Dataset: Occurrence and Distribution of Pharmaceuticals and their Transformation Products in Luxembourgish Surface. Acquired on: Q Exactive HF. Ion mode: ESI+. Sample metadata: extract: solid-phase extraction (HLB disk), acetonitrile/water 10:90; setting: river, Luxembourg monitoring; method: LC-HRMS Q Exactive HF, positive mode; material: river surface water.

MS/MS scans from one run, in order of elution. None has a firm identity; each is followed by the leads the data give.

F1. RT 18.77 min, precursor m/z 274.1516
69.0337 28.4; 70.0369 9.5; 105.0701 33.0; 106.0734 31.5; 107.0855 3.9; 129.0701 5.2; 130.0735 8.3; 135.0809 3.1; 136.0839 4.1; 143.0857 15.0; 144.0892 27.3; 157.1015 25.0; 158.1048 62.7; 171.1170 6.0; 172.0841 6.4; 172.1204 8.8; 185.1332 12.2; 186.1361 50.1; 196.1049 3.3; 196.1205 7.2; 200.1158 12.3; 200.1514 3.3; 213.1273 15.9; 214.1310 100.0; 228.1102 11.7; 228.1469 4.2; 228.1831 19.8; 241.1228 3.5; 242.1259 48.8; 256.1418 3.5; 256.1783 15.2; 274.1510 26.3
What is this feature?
Ion formula probably C17H21O3+. The selected precursor is its M+1 isotope peak.

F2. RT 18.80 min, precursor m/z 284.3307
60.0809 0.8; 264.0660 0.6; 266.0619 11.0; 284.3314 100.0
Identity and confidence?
Ion formula probably C19H42N+.

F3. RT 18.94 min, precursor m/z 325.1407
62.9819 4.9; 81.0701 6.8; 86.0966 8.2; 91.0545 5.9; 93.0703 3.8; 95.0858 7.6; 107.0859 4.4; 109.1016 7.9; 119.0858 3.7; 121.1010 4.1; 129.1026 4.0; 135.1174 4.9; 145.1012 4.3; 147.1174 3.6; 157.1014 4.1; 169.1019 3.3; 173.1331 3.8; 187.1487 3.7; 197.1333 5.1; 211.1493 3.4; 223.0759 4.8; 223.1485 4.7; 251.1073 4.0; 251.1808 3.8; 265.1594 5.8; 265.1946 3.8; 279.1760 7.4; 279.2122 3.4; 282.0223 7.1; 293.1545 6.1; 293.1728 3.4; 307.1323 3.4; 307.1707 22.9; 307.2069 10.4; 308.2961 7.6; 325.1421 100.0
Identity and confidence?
Low-mass fragments fit 173.1331 C13H17+, 169.1019 C13H13+, 157.1014 C12H13+, 147.1174 C11H15+, 145.1012 C11H13+, 135.1174 C10H15+, 129.1026 C6H13N2O+, 121.1010 C9H13+, 119.0858 C9H11+, 109.1016 C8H13+, 107.0859 C8H11+, 95.0858 C7H11+, 93.0703 C7H9+, 91.0545 C7H7+, 86.0966 C5H12N+, 81.0701 C6H9+. Often a marker: 91.0545 (benzyl or tropylium), 86.0966 (leucine or isoleucine immonium); isomers are possible.
